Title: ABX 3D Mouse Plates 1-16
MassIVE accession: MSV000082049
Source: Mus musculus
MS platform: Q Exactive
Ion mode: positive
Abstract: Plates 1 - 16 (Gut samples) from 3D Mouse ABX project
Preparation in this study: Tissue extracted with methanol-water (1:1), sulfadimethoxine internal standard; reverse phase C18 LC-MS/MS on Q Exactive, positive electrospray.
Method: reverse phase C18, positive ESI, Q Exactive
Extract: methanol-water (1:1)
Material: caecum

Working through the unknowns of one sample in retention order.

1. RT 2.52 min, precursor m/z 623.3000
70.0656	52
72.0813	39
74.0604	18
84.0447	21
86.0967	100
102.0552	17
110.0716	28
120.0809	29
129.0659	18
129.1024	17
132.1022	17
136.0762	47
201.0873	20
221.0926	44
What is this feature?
Fragments with one fitting formula: 136.0762 C8H10NO+, 132.1022 C6H14NO2+, 129.0659 C5H9N2O2+, 120.0809 C8H10N+, 110.0716 C5H8N3+, 102.0552 C4H8NO2+, 86.0967 C5H12N+, 84.0447 C4H6NO+, 74.0604 C3H8NO+, 72.0813 C4H10N+, 70.0656 C4H8N+. Tentative formulas, best first: C23H43N8O12+ (score 0.20, explains 96%); C31H47N2O9S+ (score 0.09, explains 95%). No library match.

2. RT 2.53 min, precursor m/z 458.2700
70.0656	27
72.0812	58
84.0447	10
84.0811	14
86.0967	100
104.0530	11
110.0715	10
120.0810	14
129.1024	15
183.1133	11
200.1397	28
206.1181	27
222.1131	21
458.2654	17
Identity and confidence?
Best ion formula, uncertain: C21H37N4O7+. What was isolated is the M+1 isotope of that ion.

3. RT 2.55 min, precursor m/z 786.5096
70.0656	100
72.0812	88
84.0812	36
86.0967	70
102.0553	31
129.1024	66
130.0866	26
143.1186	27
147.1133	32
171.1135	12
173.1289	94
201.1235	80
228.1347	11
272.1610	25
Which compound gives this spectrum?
Likely formula C36H67N9O10 ([M+H]+, ion C36H68N9O10+).
Peak assignments: m/z 272.1610 C12H22N3O4+ | m/z 228.1347 C10H18N3O3+ | m/z 201.1235 C9H17N2O3+ | m/z 173.1289 C8H17N2O2+ | m/z 171.1135 C8H15N2O2+ | m/z 147.1133 C6H15N2O2+ | m/z 143.1186 C7H15N2O+ | m/z 130.0866 C6H12NO2+ | m/z 102.0553 C4H8NO2+ | m/z 86.0967 C5H12N+ | m/z 84.0812 C5H10N+ | m/z 72.0812 C4H10N+ | m/z 70.0656 C4H8N+

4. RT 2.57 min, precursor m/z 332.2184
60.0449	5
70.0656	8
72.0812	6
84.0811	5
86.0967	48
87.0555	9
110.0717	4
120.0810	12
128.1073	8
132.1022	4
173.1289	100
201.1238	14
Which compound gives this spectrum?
[M+H]+ of C15H29N3O5; a weak lead is Ser-Ile-Leu, CCC(C)C(NC(=O)C(N)CO)C(=O)NC(CC(C)C)C(=O)O or something close to it. Class: Carboxylic acids and derivatives.
Chance of each structure for C15H29N3O5 [M+H]+: Ser-Ile-Ile, CCC(C)C(NC(=O)C(NC(=O)C(N)CO)C(C)CC)C(=O)O: 0.16 | Ser-Ile-Leu, CCC(C)C(NC(=O)C(N)CO)C(=O)NC(CC(C)C)C(=O)O: 0.10 | Ser-Leu-Leu, CC(C)CC(NC(=O)C(CC(C)C)NC(=O)C(N)CO)C(=O)O: 0.04 | Ser-Leu-Ile, CCC(C)C(NC(=O)C(CC(C)C)NC(=O)C(N)CO)C(=O)O: 0.04 | not listed: 0.66
Peak assignments: m/z 201.1238 C9H17N2O3+ | m/z 173.1289 C8H17N2O2+ | m/z 132.1022 C6H14NO2+ | m/z 128.1073 C7H14NO+ | m/z 120.0810 C8H10N+ | m/z 110.0717 C5H8N3+ | m/z 87.0555 C3H7N2O+ | m/z 86.0967 C5H12N+ | m/z 84.0811 C5H10N+ | m/z 72.0812 C4H10N+ | m/z 70.0656 C4H8N+ | m/z 60.0449 C2H6NO+

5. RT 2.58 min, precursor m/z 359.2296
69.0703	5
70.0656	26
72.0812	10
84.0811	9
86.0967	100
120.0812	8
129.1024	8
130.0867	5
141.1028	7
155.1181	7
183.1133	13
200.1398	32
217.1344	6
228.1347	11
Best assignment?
[M+H]+ of C16H30N4O5; a weak lead is Asn-Leu-Ile, CCC(C)C(NC(=O)C(CC(C)C)NC(=O)C(N)CC(N)=O)C(=O)O or something close to it. Class: Polypeptides.
Peak assignments: m/z 228.1347 C10H18N3O3+ | m/z 217.1344 C13H17N2O+ | m/z 200.1398 C9H18N3O2+ | m/z 183.1133 C9H15N2O2+ | m/z 155.1181 C8H15N2O+ | m/z 141.1028 C7H13N2O+ | m/z 130.0867 C6H12NO2+ | m/z 120.0812 C8H10N+ | m/z 86.0967 C5H12N+ | m/z 84.0811 C5H10N+ | m/z 72.0812 C4H10N+ | m/z 70.0656 C4H8N+ | m/z 69.0703 C5H9+

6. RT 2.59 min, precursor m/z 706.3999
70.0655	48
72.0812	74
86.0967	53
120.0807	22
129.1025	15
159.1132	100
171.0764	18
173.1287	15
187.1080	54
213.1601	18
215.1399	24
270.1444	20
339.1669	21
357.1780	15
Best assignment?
Best ion formula, uncertain: C30H56N7O12+. This scan alone may not settle the call.
Chance of each structure for C30H55N7O12 [M+H]+: CC(C)CC(NC(=O)C(NC(=O)C(CO)NC(=O)C(NC(=O)C(NC(=O)C(N)CO)C(C)C)C(C)O)C(C)C)C(=O)NC(C(=O)O)C(C)O (in silico): 0.11 | not listed: 0.89
Peak assignments: m/z 357.1780 C15H25N4O6+ | m/z 339.1669 C15H23N4O5+ | m/z 270.1444 C12H20N3O4+ | m/z 215.1399 C10H19N2O3+ | m/z 213.1601 C11H21N2O2+ | m/z 187.1080 C8H15N2O3+ | m/z 173.1287 C8H17N2O2+ | m/z 171.0764 C7H11N2O3+ | m/z 159.1132 C7H15N2O2+ | m/z 120.0807 C8H10N+ | m/z 86.0967 C5H12N+ | m/z 72.0812 C4H10N+ | m/z 70.0655 C4H8N+

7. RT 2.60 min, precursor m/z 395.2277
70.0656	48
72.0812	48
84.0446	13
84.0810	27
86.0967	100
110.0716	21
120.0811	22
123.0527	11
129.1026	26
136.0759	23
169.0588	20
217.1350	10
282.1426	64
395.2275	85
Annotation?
Best ion formula, uncertain: C17H32N4NaO5+.
Peak assignments: m/z 395.2275 precursor | m/z 282.1426 C11H21N3NaO4+ | m/z 169.0588 C5H10N2NaO3+ | m/z 136.0759 C8H10NO+ | m/z 123.0527 C4H8N2NaO+ | m/z 120.0811 C8H10N+ | m/z 110.0716 C5H8N3+ | m/z 86.0967 C5H12N+ | m/z 84.0810 C5H10N+ | m/z 84.0446 C4H6NO+ | m/z 72.0812 C4H10N+ | m/z 70.0656 C4H8N+

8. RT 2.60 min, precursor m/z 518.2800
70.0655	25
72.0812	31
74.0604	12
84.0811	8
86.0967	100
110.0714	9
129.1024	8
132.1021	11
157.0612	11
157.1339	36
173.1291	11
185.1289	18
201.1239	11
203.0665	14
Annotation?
Best ion formula, uncertain: C22H40N5O9+. This scan alone may not settle the call.
Peak assignments: m/z 203.0665 C7H11N2O5+ | m/z 201.1239 C9H17N2O3+ | m/z 185.1289 C9H17N2O2+ | m/z 173.1291 C8H17N2O2+ | m/z 157.1339 C8H17N2O+ | m/z 157.0612 C6H9N2O3+ | m/z 132.1021 C6H14NO2+ | m/z 110.0714 C5H8N3+ | m/z 86.0967 C5H12N+ | m/z 84.0811 C5H10N+ | m/z 74.0604 C3H8NO+ | m/z 72.0812 C4H10N+ | m/z 70.0655 C4H8N+

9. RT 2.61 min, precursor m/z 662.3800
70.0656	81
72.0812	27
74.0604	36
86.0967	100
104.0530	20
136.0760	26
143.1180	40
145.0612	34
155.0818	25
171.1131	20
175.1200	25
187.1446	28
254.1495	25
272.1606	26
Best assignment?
Fragments with one fitting formula: 171.1131 C8H15N2O2+, 155.0818 C7H11N2O2+, 145.0612 C5H9N2O3+, 143.1180 C7H15N2O+, 136.0760 C8H10NO+, 86.0967 C5H12N+, 74.0604 C3H8NO+, 72.0812 C4H10N+, 70.0656 C4H8N+. Tentative formulas, best first: C38H52N3O7+ (score 0.18, explains 96%). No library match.

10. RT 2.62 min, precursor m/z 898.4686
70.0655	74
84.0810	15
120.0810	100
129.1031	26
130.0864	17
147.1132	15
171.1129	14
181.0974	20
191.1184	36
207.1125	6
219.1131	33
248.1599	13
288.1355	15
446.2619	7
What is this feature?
Best ion formula, uncertain: C43H64N9O12+. Class: Carboxylic acids and derivatives.
Peak assignments: m/z 288.1355 C15H18N3O3+ | m/z 219.1131 C12H15N2O2+ | m/z 207.1125 C11H15N2O2+ | m/z 191.1184 C11H15N2O+ | m/z 181.0974 C9H13N2O2+ | m/z 171.1129 C8H15N2O2+ | m/z 147.1132 C6H15N2O2+ | m/z 130.0864 C6H12NO2+ | m/z 120.0810 C8H10N+ | m/z 84.0810 C5H10N+ | m/z 70.0655 C4H8N+

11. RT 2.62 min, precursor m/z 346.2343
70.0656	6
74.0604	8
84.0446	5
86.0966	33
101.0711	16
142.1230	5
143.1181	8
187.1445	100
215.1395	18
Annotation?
[M+H]+ of C16H31N3O5; a weak lead is Thr-Leu-Ile, CCC(C)C(NC(=O)C(CC(C)C)NC(=O)C(N)C(C)O)C(=O)O or something close to it. Class: Polypeptides.
Chance of each structure for C16H31N3O5 [M+H]+: Thr-Ile-Ile, CCC(C)C(NC(=O)C(NC(=O)C(N)C(C)O)C(C)CC)C(=O)O: 0.13 | Thr-Ile-Leu, CCC(C)C(NC(=O)C(N)C(C)O)C(=O)NC(CC(C)C)C(=O)O: 0.07 | Thr-Leu-Ile, CCC(C)C(NC(=O)C(CC(C)C)NC(=O)C(N)C(C)O)C(=O)O: 0.05 | not listed: 0.75
Peak assignments: m/z 215.1395 C10H19N2O3+ | m/z 187.1445 C9H19N2O2+ | m/z 143.1181 C7H15N2O+ | m/z 142.1230 C8H16NO+ | m/z 101.0711 C4H9N2O+ | m/z 86.0966 C5H12N+ | m/z 84.0446 C4H6NO+ | m/z 74.0604 C3H8NO+ | m/z 70.0656 C4H8N+

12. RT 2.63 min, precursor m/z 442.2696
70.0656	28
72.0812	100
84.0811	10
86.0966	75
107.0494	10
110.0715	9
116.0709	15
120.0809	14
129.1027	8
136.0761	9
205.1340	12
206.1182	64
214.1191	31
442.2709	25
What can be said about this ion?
Likely formula C25H35N3O4 ([M+H]+, ion C25H36N3O4+).
Chance of each structure for C25H35N3O4 [M+H]+: NCCCCN(CCCNC(=O)CCc1ccc(O)cc1)C(=O)CCc1ccc(O)cc1 (in silico): 0.09 | O=C(CCc1ccc(O)cc1)NCCCCNCCCNC(=O)CCc1ccc(O)cc1 (in silico): 0.05 | not listed: 0.86
Peak assignments: m/z 442.2709 precursor | m/z 214.1191 C9H16N3O3+ | m/z 206.1182 C12H16NO2+ | m/z 205.1340 C12H17N2O+ | m/z 136.0761 C8H10NO+ | m/z 120.0809 C8H10N+ | m/z 116.0709 C5H10NO2+ | m/z 110.0715 C5H8N3+ | m/z 107.0494 C7H7O+ | m/z 86.0966 C5H12N+ | m/z 84.0811 C5H10N+ | m/z 72.0812 C4H10N+ | m/z 70.0656 C4H8N+

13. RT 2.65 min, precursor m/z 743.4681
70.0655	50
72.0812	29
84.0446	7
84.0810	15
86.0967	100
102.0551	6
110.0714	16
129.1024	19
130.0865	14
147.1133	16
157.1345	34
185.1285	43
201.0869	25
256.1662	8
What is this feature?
Best ion formula, uncertain: C34H63N8O10+.
Peak assignments: m/z 256.1662 C12H22N3O3+ | m/z 201.0869 C8H13N2O4+ | m/z 185.1285 C9H17N2O2+ | m/z 157.1345 C8H17N2O+ | m/z 147.1133 C6H15N2O2+ | m/z 130.0865 C6H12NO2+ | m/z 110.0714 C5H8N3+ | m/z 102.0551 C4H8NO2+ | m/z 86.0967 C5H12N+ | m/z 84.0810 C5H10N+ | m/z 84.0446 C4H6NO+ | m/z 72.0812 C4H10N+ | m/z 70.0655 C4H8N+

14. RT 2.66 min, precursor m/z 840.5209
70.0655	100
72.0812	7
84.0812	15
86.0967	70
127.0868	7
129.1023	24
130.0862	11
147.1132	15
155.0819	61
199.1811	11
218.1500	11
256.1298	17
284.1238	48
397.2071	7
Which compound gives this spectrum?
Likely formula C39H69N9O11 ([M+H]+, ion C39H70N9O11+).
Peak assignments: m/z 397.2071 C17H33O10+ | m/z 284.1238 C12H18N3O5+ | m/z 256.1298 C11H18N3O4+ | m/z 218.1500 C9H20N3O3+ | m/z 199.1811 C11H23N2O+ | m/z 155.0819 C7H11N2O2+ | m/z 147.1132 C6H15N2O2+ | m/z 130.0862 C6H12NO2+ | m/z 127.0868 C6H11N2O+ | m/z 86.0967 C5H12N+ | m/z 84.0812 C5H10N+ | m/z 72.0812 C4H10N+ | m/z 70.0655 C4H8N+

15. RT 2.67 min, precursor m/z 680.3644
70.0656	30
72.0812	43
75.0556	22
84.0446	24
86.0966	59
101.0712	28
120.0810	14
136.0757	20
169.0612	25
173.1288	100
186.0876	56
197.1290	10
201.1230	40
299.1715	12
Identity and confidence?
Best ion formula, uncertain: C31H50N7O10+.
Peak assignments: m/z 201.1230 C9H17N2O3+ | m/z 197.1290 C10H17N2O2+ | m/z 186.0876 C7H12N3O3+ | m/z 173.1288 C8H17N2O2+ | m/z 169.0612 C7H9N2O3+ | m/z 136.0757 C8H10NO+ | m/z 120.0810 C8H10N+ | m/z 101.0712 C4H9N2O+ | m/z 86.0966 C5H12N+ | m/z 84.0446 C4H6NO+ | m/z 75.0556 C2H7N2O+ | m/z 72.0812 C4H10N+ | m/z 70.0656 C4H8N+
